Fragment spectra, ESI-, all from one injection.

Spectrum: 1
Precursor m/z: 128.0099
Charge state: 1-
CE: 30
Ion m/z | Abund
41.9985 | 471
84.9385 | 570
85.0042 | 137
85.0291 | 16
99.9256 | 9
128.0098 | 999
The ion is C3H2N3O3-. Eluted at 6.8 min.
Assigned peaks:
- 41.9985: CNO-
- 85.0042: C2HN2O2-
- 128.0098: C3H2N3O3- (precursor)

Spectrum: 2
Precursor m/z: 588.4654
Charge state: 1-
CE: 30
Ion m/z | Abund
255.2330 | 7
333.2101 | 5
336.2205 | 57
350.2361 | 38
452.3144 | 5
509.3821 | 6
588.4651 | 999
Tentative formulas, best first: C33H66NO5S- (score 0.25, explains 80%). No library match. Eluted at 6.8 min.

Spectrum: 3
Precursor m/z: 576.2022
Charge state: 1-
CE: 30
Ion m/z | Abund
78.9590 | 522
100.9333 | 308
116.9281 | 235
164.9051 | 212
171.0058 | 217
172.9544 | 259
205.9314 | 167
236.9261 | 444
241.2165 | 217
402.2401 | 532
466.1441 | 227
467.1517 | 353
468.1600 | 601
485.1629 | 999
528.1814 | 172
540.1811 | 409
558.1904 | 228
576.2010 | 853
Mass differences fit 2 H2O to 540.1811. Tentative formulas, best first: C25H39NO10PS- (score 0.10, explains 83%). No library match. Eluted at 6.8 min.

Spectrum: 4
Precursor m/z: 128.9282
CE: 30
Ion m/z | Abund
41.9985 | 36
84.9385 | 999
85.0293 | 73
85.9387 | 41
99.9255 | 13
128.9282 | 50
Likely inorganic or metal-containing ion. Eluted at 6.8 min.

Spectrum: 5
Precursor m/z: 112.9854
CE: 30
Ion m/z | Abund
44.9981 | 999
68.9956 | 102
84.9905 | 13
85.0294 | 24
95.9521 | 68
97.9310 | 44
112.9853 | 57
Best ion formula, uncertain: C2F3O2-. Much of the strong signal is not assigned to this ion. Eluted at 6.8 min.

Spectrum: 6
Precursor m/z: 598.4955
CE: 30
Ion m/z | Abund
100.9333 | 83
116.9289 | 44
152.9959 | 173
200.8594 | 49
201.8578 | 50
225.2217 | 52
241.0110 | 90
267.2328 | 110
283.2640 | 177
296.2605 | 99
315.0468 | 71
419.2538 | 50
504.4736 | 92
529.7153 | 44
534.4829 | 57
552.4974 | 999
Tentative formulas, best first: C35H69NO4P- (score 0.24, explains 38%). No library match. Eluted at 6.9 min.

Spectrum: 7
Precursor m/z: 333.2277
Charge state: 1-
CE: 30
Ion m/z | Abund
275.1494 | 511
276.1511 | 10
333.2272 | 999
The ion is C17H33O6-. This scan alone may not settle the call. Eluted at 6.9 min.
Assigned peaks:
- 275.1494: C13H23O6-
- 333.2272: C17H33O6- (precursor)

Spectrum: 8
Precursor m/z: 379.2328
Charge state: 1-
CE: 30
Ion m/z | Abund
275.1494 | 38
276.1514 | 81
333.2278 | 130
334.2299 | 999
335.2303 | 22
Best ion formula, uncertain: C18H35O8-. This ion alone may not settle the call. Much of the strong signal is not assigned to this ion. Eluted at 6.9 min.

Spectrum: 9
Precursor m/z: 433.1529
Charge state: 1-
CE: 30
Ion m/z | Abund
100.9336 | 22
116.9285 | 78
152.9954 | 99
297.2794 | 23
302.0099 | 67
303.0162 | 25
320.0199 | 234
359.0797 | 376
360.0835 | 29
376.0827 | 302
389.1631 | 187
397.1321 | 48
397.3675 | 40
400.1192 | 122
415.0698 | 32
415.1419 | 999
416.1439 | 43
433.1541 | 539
Mass differences fit H2O to 415.1419, CO2 to 389.1631. Tentative formulas, best first: C21H26N2O6P- (score 0.52, explains 75%); C19H29O9S- (score 0.33, explains 68%). The first would be C21H27N2O6P as [M-H]-. Assuming C21H26N2O6P-: main product ions: 415.1419 C21H24N2O5P-, 397.1321 C21H22N2O4P-, 389.1631 C20H26N2O4P-, 359.0797 C17H16N2O5P-, 152.9954 C3H6O5P-. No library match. Eluted at 6.9 min.

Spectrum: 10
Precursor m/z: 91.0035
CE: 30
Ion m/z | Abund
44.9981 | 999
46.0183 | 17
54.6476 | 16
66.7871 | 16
The ion is C2H3O4-. This scan alone may not settle the call. Eluted at 6.9 min.
Assigned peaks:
- 44.9981: CHO2-

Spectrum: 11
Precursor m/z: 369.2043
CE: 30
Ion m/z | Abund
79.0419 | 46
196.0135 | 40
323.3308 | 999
Best ion formula, uncertain: C17H34ClO6-. This ion alone may not settle the call. The spectrum may be mixed. Eluted at 7.0 min.

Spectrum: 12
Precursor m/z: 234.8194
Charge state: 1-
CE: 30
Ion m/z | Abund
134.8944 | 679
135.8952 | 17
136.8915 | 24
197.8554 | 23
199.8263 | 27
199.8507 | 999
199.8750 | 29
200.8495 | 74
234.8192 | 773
Likely inorganic or metal-containing ion. Eluted at 7.0 min.

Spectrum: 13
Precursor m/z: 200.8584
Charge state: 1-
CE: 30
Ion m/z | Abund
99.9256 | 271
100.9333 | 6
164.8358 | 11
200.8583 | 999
Likely inorganic or metal-containing ion. This scan alone may not settle the call. Eluted at 7.0 min.

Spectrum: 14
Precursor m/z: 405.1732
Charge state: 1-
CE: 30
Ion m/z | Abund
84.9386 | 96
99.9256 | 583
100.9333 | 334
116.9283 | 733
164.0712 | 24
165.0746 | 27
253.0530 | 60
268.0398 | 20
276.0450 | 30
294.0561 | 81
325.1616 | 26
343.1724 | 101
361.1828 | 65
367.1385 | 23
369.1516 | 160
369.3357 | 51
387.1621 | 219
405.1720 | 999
Mass differences fit H2O to 387.1621, 2 H2O to 369.1516. No formula scored well. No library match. Eluted at 7.0 min.

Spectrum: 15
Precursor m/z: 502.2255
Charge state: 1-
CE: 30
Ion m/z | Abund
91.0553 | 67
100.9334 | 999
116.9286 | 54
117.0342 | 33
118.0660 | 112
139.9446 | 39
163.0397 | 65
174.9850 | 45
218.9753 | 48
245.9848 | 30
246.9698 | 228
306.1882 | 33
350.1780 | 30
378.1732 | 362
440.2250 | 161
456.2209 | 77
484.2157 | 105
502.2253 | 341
Mass differences fit H2O to 484.2157. By mass alone: 118.0660 C8H8N-, 91.0553 C7H7-. No formula scored well. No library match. Eluted at 7.0 min.

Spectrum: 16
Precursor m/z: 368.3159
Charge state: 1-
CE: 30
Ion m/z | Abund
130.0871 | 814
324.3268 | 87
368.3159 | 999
Likely formula C22H43NO3 ([M-H]-, ion C22H42NO3-). Eluted at 7.1 min.
Assigned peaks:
- 130.0871: C6H12NO2-
- 324.3268: C21H42NO-
- 368.3159: C22H42NO3- (precursor)
Structure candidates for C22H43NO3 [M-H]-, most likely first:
- Leu-C16:0, CCCCCCCCCCCCCCCC(=O)NC(CC(C)C)C(=O)O, p=0.30
- N-Palmitoyl isoleucine, CCCCCCCCCCCCCCCC(=O)NC(C(=O)O)C(C)CC, p=0.13
- 6-(hexadecanoylamino)hexanoic acid, CCCCCCCCCCCCCCCC(=O)NCCCCCC(=O)O, p=0.04
- none of these, p=0.53

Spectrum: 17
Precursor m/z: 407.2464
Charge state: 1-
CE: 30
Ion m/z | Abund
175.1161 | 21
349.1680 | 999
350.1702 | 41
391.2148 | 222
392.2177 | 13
Tentative formulas, best first: C20H39O6S- (score 0.32, explains 84%). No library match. Eluted at 7.1 min.

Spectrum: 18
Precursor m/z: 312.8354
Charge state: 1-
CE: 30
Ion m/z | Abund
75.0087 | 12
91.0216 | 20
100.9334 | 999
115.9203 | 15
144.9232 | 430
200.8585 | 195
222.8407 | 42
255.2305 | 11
Likely inorganic or metal-containing ion. Eluted at 7.1 min.

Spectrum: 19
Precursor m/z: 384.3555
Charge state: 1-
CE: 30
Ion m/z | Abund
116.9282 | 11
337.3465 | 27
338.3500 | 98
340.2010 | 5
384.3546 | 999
The ion is C24H47O3-. The selected precursor is its M+1 isotope peak. Eluted at 7.1 min.

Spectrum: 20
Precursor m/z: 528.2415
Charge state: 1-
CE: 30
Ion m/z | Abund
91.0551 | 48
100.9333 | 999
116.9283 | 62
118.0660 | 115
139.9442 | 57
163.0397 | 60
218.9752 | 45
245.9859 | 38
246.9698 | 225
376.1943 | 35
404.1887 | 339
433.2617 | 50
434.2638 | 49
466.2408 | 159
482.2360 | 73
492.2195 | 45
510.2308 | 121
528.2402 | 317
Mass differences fit H2O to 510.2308. By mass alone: 118.0660 C8H8N-. No formula scored well. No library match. Eluted at 7.2 min.

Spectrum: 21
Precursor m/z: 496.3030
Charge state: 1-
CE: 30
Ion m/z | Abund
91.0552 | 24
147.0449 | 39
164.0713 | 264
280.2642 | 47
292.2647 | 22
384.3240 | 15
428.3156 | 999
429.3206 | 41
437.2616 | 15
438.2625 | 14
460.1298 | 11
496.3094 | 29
Probably FA 18:1 amide of phenylalanine, C27H43NO3, as [M-H+HCOONa]-. This ion alone may not settle the call. Eluted at 7.2 min.
Assigned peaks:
- 164.0713: C9H10NO2-
- 280.2642: C18H34NO-
- 428.3156: C27H42NO3-

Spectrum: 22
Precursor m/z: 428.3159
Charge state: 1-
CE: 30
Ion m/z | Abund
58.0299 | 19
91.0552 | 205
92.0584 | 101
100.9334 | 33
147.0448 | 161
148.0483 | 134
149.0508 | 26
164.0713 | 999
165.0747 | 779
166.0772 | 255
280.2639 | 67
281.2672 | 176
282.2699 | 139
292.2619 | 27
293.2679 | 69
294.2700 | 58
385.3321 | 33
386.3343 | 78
A weak lead: FA 18:1 amide of phenylalanine, C27H43NO3, [M-H]-. Eluted at 7.2 min.

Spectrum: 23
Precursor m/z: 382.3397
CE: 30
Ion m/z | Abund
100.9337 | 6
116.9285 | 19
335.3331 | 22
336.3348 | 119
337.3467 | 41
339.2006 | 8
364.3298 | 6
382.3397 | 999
The ion is C24H45O3-. The selected precursor is its M+1 isotope peak. Eluted at 7.2 min.

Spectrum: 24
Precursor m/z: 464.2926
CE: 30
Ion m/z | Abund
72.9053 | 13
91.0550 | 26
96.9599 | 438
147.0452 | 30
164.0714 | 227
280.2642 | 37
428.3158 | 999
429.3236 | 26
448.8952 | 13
A weak lead: FA 18:1 amide of phenylalanine, C27H43NO3, [M+Cl]-. Eluted at 7.2 min.
Assigned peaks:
- 164.0714: C9H10NO2-
- 428.3158: C27H42NO3-

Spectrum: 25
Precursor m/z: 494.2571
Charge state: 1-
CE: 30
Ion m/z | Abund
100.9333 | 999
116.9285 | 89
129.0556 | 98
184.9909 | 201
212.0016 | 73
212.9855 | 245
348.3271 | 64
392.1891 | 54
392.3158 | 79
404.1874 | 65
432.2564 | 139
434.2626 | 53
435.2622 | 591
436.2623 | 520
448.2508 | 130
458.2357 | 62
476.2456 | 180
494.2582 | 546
Mass differences fit H2O to 476.2456, CH2O2 to 448.2508. By mass alone: 129.0556 C6H9O3-. No formula scored well. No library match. Eluted at 7.3 min.

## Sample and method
Species: Mus musculus
MS platform: Thermo Orbitrap Exploris 120
Sample metadata: extract: 80% methanol-water; strain: C57BL/6J; time: 8 weeks; material: ileal contents; treatment: sodium fluoride (gavage); dose: 24 mg/kg
Study: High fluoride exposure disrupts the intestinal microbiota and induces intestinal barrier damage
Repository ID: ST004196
